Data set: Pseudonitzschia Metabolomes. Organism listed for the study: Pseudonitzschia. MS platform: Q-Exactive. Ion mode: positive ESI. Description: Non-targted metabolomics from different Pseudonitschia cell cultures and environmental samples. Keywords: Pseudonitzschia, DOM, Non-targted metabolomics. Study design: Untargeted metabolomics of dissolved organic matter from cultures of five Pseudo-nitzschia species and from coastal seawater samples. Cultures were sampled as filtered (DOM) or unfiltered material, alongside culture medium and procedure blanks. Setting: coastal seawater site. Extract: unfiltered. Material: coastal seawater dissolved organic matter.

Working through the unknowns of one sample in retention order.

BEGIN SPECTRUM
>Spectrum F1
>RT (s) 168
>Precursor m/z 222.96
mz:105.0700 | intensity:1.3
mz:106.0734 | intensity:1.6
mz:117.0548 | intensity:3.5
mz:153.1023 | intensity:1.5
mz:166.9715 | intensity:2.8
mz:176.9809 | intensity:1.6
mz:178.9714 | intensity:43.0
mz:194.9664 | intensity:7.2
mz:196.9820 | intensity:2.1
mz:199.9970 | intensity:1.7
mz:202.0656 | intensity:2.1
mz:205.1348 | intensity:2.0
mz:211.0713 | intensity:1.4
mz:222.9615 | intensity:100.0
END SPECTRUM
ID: Reads as inorganic or metal-containing ion. (p = 0.80)

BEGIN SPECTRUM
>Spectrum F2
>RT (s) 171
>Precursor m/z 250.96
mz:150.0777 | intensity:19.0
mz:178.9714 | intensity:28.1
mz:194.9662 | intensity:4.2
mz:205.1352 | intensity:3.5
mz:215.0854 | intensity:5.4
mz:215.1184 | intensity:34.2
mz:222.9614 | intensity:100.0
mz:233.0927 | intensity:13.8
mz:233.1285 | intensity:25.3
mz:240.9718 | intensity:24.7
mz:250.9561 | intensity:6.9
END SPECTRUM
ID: Reads as inorganic or metal-containing ion. (p = 0.80)

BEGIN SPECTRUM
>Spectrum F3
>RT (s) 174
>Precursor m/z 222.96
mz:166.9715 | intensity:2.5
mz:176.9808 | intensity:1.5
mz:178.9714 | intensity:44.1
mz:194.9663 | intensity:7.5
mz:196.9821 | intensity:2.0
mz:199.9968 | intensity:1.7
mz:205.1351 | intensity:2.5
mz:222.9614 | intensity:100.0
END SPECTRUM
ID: Reads as inorganic or metal-containing ion. (p = 0.80)

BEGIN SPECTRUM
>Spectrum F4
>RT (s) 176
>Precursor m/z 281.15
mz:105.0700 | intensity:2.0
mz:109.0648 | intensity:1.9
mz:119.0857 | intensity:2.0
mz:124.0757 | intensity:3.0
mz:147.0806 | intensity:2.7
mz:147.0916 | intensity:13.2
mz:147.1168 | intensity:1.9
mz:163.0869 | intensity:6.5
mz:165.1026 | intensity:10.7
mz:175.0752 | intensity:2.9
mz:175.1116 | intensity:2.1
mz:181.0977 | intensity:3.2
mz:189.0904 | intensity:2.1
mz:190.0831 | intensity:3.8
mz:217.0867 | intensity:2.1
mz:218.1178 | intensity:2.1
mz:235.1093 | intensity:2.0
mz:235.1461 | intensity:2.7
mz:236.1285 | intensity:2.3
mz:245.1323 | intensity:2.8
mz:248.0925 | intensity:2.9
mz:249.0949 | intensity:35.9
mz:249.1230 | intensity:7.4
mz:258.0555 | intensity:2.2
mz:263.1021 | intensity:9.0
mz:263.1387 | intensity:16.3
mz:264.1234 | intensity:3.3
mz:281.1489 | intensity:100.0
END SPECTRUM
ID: By mass alone: 165.1026 C9H13N2O+, 147.1168 C11H15+, 147.0916 C9H11N2+, 119.0857 C9H11+, 109.0648 C7H9O+, 105.0700 C8H9+. No confident formula. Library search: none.

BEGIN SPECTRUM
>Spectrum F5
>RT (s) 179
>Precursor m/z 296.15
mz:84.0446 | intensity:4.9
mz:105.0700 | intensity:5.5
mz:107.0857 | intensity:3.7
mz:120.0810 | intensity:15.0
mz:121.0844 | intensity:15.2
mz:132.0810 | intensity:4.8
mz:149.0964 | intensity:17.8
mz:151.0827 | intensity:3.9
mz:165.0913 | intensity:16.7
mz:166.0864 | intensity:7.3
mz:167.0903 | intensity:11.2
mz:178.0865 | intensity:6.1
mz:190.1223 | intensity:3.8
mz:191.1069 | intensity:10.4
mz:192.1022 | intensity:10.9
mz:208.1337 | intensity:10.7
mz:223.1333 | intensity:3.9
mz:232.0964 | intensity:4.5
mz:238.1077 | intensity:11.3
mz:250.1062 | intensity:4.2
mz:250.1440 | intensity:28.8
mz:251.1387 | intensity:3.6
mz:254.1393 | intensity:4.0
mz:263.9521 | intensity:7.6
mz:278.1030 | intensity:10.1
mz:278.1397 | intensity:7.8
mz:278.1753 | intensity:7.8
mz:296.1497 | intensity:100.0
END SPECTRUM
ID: By mass alone: 149.0964 C10H13O+, 132.0810 C9H10N+, 120.0810 C8H10N+, 107.0857 C8H11+, 105.0700 C8H9+, 84.0446 C4H6NO+. No confident formula. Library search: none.

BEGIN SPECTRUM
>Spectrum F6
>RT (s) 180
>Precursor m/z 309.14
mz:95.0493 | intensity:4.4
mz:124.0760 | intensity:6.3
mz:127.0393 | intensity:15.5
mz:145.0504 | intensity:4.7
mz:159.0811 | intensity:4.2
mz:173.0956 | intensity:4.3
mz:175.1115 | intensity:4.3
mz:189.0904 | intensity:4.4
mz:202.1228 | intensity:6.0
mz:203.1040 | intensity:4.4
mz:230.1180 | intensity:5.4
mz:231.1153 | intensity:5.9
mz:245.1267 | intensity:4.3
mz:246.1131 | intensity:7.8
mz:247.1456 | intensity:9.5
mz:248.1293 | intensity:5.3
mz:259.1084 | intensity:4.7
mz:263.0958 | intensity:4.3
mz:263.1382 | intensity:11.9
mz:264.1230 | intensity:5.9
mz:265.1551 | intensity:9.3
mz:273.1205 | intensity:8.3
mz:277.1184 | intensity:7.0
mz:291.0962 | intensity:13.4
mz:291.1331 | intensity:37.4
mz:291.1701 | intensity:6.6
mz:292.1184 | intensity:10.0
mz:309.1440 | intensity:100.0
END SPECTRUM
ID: Reads as metal adduct ion. (p = 0.69)

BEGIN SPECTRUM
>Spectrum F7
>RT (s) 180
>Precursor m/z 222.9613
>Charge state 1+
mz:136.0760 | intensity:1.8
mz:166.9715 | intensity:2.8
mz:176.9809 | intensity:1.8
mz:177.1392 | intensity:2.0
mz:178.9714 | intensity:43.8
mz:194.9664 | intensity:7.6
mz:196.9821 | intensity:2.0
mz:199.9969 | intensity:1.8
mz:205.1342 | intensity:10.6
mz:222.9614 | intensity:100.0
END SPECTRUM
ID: Reads as inorganic or metal-containing ion. (p = 0.80)

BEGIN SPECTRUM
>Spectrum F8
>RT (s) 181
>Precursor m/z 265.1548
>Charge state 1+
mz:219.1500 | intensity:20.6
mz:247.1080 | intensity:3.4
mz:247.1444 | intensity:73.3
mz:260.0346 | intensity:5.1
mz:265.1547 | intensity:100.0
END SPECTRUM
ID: No confident formula. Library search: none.

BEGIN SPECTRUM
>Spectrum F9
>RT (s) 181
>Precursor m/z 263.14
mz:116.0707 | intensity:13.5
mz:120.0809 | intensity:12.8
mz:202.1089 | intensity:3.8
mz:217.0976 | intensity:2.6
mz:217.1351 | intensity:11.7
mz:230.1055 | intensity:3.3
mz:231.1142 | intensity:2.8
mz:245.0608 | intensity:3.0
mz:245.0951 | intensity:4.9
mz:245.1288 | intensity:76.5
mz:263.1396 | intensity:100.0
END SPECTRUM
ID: By mass alone: 120.0809 C8H10N+, 116.0707 C5H10NO2+. No confident formula. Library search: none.

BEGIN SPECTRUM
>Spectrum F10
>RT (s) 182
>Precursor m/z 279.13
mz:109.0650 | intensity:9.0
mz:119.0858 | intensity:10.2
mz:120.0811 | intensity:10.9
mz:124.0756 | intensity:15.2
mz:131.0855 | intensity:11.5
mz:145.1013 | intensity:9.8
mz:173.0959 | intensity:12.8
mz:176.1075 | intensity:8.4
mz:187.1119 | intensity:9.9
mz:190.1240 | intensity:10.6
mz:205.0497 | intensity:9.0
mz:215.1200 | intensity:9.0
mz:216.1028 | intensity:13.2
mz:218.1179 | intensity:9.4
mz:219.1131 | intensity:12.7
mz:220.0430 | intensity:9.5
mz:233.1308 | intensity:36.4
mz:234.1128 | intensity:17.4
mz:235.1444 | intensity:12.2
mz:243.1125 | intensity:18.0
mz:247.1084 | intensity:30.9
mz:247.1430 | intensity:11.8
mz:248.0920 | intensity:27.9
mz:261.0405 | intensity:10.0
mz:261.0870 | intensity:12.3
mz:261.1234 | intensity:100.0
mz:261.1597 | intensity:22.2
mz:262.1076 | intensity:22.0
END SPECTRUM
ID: By mass alone: 120.0811 C8H10N+, 119.0858 C9H11+, 109.0650 C7H9O+. No confident formula. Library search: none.

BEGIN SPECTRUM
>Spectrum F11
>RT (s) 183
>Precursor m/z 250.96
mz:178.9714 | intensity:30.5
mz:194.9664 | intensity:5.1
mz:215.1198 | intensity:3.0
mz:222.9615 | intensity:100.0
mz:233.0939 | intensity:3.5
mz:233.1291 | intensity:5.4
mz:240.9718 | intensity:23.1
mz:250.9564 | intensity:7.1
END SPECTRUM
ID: Reads as inorganic or metal-containing ion. (p = 0.80)

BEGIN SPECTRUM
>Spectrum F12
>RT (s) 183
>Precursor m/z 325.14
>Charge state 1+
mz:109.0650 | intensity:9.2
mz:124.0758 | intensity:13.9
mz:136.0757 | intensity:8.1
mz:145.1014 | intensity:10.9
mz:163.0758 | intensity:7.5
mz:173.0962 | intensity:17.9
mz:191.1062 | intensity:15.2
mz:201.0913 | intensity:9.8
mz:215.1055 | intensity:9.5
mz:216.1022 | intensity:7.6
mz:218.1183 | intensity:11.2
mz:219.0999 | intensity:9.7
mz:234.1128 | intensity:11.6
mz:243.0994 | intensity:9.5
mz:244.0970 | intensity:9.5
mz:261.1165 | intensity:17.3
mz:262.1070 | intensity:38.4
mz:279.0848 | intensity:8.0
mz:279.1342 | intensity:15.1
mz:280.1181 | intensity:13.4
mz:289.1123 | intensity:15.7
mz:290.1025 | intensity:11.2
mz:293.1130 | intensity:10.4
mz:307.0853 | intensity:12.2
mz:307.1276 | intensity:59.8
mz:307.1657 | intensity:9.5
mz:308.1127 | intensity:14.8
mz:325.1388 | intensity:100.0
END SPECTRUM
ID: By mass alone: 145.1014 C11H13+, 124.0758 C7H10NO+, 109.0650 C7H9O+. No confident formula. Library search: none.

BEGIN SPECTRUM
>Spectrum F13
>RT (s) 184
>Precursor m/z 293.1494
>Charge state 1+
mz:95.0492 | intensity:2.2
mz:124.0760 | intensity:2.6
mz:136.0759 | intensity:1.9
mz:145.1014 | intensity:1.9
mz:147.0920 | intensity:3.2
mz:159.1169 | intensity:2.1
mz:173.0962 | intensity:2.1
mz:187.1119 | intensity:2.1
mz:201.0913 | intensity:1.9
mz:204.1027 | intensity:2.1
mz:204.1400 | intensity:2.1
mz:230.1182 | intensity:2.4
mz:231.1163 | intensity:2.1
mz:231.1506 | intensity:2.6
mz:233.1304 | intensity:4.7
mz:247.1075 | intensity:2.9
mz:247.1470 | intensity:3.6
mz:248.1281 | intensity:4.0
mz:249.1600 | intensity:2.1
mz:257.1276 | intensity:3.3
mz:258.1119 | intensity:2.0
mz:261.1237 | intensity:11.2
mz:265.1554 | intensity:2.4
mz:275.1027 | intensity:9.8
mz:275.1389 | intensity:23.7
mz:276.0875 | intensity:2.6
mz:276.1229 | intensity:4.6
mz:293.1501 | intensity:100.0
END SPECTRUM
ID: By mass alone: 159.1169 C12H15+, 147.0920 C9H11N2+, 145.1014 C11H13+, 136.0759 C8H10NO+, 124.0760 C7H10NO+, 95.0492 C6H7O+. No confident formula. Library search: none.

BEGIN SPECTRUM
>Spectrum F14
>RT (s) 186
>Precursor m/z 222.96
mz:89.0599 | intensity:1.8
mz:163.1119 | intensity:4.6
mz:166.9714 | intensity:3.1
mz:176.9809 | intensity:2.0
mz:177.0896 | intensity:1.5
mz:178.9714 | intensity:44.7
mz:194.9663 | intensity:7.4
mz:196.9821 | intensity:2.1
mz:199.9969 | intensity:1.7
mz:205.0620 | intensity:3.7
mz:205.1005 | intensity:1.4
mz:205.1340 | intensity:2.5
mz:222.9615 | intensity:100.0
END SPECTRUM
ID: Reads as inorganic or metal-containing ion. (p = 0.80)

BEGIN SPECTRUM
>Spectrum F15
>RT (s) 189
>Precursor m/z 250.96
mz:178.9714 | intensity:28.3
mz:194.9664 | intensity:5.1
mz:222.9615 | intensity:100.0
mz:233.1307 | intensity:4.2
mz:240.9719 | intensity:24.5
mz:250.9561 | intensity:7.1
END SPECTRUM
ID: Reads as inorganic or metal-containing ion. (p = 0.80)

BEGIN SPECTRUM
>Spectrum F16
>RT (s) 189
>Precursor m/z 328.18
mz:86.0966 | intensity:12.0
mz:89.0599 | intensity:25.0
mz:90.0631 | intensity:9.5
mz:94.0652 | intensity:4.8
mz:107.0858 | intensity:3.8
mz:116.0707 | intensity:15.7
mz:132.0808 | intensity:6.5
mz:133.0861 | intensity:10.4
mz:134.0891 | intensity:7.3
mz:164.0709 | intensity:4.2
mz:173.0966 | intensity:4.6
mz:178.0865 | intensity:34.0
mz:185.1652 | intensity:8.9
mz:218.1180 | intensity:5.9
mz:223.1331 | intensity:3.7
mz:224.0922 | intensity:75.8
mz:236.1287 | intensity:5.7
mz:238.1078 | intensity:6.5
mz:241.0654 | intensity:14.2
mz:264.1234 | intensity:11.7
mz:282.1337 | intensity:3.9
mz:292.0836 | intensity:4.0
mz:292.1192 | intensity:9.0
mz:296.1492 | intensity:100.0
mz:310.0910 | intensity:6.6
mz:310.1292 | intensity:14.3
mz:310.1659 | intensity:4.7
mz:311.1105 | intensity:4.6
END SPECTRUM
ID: By mass alone: 133.0861 C6H13O3+, 132.0808 C9H10N+, 116.0707 C5H10NO2+, 89.0599 C4H9O2+, 86.0966 C5H12N+. No confident formula. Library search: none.

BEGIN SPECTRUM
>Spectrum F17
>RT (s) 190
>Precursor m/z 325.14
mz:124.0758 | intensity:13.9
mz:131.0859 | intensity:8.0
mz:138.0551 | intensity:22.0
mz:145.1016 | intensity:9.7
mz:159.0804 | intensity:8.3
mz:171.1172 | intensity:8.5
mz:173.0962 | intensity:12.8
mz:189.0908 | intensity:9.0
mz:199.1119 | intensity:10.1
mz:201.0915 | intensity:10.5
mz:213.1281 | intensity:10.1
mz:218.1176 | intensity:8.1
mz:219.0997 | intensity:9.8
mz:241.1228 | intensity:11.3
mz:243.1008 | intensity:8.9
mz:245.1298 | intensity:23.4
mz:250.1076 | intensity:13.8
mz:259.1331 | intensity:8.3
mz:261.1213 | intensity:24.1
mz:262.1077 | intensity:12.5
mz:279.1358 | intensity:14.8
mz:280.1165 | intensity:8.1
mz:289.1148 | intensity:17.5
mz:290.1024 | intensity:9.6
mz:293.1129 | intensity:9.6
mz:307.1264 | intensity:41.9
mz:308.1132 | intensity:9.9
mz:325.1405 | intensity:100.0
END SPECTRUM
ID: By mass alone: 171.1172 C13H15+, 145.1016 C11H13+, 138.0551 C7H8NO2+, 131.0859 C10H11+, 124.0758 C7H10NO+. No confident formula. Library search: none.

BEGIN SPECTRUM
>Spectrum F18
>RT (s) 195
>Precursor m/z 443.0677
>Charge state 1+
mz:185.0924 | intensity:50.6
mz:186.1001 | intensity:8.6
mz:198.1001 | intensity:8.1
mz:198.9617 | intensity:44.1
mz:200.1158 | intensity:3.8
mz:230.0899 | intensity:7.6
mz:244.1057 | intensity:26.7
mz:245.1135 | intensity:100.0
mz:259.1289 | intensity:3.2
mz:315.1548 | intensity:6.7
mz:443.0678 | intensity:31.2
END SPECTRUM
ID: No confident formula. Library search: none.

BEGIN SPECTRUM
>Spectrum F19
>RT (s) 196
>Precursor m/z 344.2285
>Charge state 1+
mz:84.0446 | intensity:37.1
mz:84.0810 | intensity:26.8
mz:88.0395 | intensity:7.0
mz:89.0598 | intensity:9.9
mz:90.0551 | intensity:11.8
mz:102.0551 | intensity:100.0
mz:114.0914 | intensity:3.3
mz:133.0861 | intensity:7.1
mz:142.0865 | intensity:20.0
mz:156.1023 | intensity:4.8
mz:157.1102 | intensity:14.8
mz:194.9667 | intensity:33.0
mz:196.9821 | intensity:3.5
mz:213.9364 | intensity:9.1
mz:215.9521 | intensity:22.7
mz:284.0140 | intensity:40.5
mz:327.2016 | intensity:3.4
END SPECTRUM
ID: By mass alone: 142.0865 C7H12NO2+, 133.0861 C6H13O3+, 102.0551 C4H8NO2+, 90.0551 C3H8NO2+, 89.0598 C4H9O2+, 88.0395 C3H6NO2+, 84.0810 C5H10N+, 84.0446 C4H6NO+. No confident formula. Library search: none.
